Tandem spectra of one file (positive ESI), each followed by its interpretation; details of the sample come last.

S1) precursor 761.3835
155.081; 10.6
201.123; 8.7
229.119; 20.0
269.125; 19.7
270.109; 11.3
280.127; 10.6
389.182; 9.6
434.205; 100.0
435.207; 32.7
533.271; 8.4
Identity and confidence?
Ion formula probably C35H53N8O11+. Likely class: Carboxylic acids and derivatives. Retention time: 250 s.
Structure candidates for C35H52N8O11 [M+H]+, most likely first: 10% CCC(C)C(NC(=O)C(N)CC(=O)O)C(=O)NC(C(=O)N1CCCC1C(=O)NCC(=O)NC(CC(N)=O)C(=O)NC(Cc1ccccc1)C(=O)O)C(C)C (in silico); 90% none of these

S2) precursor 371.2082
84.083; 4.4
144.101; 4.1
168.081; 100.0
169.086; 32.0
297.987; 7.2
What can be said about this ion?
Fragments with one fitting formula: 168.081 C12H10N+. Ranked ion formulas (unconfirmed): C20H27N4O3+ 0.71. The first would be C20H26N4O3 as [M+H]+. Retention time: 251 s.

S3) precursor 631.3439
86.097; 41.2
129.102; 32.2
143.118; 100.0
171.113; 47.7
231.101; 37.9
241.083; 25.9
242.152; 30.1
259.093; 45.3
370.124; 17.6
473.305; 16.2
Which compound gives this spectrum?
Fragments with one fitting formula: 171.113 C8H15N2O2+, 143.118 C7H15N2O+, 129.102 C6H13N2O+, 86.097 C5H12N+. Commonly read as 86.097 (leucine or isoleucine immonium), though other structures fit. Retention time: 261 s.

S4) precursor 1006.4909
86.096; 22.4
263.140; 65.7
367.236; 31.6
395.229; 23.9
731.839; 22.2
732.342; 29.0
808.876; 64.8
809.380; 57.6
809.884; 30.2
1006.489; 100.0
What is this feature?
Fragments with one fitting formula: 86.096 C5H12N+. Commonly read as 86.096 (leucine or isoleucine immonium), though other structures fit. Retention time: 271 s.

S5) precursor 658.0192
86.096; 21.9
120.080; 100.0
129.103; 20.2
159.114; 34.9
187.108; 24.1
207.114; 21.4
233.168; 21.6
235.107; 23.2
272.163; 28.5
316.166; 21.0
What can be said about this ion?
Fragments with one fitting formula: 129.103 C6H13N2O+, 120.080 C8H10N+. Commonly read as 120.080 (phenylalanine immonium), though other structures fit. Retention time: 287 s.

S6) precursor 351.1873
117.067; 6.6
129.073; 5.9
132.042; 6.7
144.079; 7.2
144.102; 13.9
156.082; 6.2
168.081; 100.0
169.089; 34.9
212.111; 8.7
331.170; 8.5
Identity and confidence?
Fragments with one fitting formula: 168.081 C12H10N+, 144.102 C7H14NO2+. Retention time: 355 s.

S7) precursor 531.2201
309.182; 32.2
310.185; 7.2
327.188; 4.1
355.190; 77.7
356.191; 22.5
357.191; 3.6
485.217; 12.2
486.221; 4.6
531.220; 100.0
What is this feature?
C26H36NaO10+; most likely C26H36O10 as [M+Na]+. No structure assigned. Retention time: 360 s.

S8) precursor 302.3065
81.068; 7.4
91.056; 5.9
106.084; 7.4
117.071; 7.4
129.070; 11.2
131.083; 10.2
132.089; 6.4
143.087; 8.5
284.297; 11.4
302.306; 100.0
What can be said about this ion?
Ion formula probably C18H40NO2+. Retention time: 385 s.

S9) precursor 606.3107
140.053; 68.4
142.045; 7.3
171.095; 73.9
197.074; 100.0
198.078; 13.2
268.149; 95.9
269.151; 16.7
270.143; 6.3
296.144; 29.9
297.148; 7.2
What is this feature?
Likely CC(C)c1nc(CN(C)C(=O)NC(C(=O)NC(Cc2ccccc2)CC2OC(=O)NC2Cc2ccccc2)C(C)C)cs1 (C33H43N5O4S, [M+H]+). Likely class: Carboxylic acids and derivatives. Retention time: 399 s.
Structure candidates for C33H43N5O4S [M+H]+, most likely first: 77% CC(C)c1nc(CN(C)C(=O)NC(C(=O)NC(Cc2ccccc2)CC2OC(=O)NC2Cc2ccccc2)C(C)C)cs1; 23% none of these

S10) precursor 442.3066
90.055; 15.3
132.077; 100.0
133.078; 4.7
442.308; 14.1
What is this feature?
Assigned ions: 132.077 C4H10N3O2+, 90.055 C3H8NO2+. Ion formula probably C26H40N3O3+. Likely class: Carboxylic acids and derivatives. Retention time: 420 s.

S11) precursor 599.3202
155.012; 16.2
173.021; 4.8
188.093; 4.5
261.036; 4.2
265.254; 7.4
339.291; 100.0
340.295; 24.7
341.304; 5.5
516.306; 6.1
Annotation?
Composition C27H52O12P+; not identified further. Retention time: 422 s.

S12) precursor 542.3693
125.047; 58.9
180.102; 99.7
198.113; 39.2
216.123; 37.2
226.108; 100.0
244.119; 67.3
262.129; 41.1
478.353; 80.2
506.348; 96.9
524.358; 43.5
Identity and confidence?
Mass differences fit H2O to 524.358, 2 H2O to 506.348, CH2O2 + H2O to 478.353. C29H52NO8+; most likely C29H51NO8 as [M+H]+. No structure assigned. Retention time: 426 s.

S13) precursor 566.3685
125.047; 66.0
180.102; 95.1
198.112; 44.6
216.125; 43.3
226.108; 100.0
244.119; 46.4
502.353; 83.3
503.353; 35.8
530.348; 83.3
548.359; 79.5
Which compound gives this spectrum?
Not annotated. Retention time: 427 s.

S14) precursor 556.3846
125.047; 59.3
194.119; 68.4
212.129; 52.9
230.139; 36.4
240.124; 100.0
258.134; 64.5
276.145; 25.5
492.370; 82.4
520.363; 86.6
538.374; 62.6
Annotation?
Mass differences fit H2O to 538.374, 2 H2O to 520.363. C30H54NO8+; most likely C30H53NO8 as [M+H]+. No structure assigned. Retention time: 434 s.

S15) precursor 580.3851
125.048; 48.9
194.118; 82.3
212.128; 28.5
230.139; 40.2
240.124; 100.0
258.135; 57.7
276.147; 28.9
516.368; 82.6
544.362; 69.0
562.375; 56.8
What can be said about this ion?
Mass differences fit 2 H2O to 544.362, CH2O2 + H2O to 516.368. Ion formula probably C32H54NO8+. Retention time: 435 s.

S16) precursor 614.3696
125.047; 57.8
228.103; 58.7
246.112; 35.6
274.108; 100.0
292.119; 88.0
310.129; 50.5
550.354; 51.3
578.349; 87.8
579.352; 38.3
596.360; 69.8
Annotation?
Fragments: 578.349 C35H48NO6+, 292.119 C15H18NO5+, 274.108 C15H16NO4+. Ion formula probably C35H52NO8+. Retention time: 442 s.

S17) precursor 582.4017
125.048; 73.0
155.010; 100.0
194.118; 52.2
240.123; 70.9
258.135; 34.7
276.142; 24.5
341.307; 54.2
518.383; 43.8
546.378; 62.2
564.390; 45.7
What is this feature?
Mass differences fit H2O to 564.390, 2 H2O to 546.378, CH2O2 + H2O to 518.383. Ion formula probably C32H56NO8+. A better scan would help confirm this. Retention time: 449 s.

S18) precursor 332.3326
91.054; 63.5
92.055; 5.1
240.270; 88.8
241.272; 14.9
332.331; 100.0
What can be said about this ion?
[M]+ of C23H42N: Benzyl-dimethyl-tetradecylammonium, CCCCCCCCCCCCCC[N+](C)(C)Cc1ccccc1, or an isomer much like it. Retention time: 450 s.

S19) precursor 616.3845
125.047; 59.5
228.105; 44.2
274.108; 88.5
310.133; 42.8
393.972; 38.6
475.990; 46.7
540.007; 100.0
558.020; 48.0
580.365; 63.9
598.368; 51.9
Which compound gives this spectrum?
Not annotated. Retention time: 456 s.

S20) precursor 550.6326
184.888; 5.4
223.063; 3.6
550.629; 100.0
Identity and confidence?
Reads as siloxane background ion. A better scan would help confirm this. Retention time: 560 s.

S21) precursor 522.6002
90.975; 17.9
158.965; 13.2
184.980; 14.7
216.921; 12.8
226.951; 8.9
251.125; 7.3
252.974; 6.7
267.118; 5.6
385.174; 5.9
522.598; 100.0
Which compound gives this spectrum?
Ion formula probably C36H76N+. A better scan would help confirm this. Retention time: 772 s.

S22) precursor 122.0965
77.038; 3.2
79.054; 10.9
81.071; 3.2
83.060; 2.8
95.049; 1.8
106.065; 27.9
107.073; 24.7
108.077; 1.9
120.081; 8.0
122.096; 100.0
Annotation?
Mass differences fit C2H7N to 77.038. C8H12N+; most likely C8H11N as [M+H]+. No structure assigned. Retention time: 788 s.
Structure candidates for C8H11N [M+H]+, most likely first: 21% 2,4,6-Trimethylpyridine, Cc1cc(C)nc(C)c1; 4% 3,5-Xylidine, Cc1cc(C)cc(N)c1; 3% 2,3-Xylidine, Cc1cccc(N)c1C; 3% 2,4-Dimethylaniline, Cc1ccc(N)c(C)c1; 69% none of these

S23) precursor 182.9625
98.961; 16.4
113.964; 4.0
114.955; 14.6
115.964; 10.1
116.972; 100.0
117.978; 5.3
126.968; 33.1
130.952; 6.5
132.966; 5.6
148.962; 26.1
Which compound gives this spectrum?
Reads as inorganic or metal-containing ion. Retention time: 791 s.

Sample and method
Sample origin: Homo sapiens
Mass spectrometer: maXis
Method: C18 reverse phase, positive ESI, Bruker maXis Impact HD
Material: blood plasma
Extract: ethanol-water (9:1)
Clinical group: HIV infection
Dataset: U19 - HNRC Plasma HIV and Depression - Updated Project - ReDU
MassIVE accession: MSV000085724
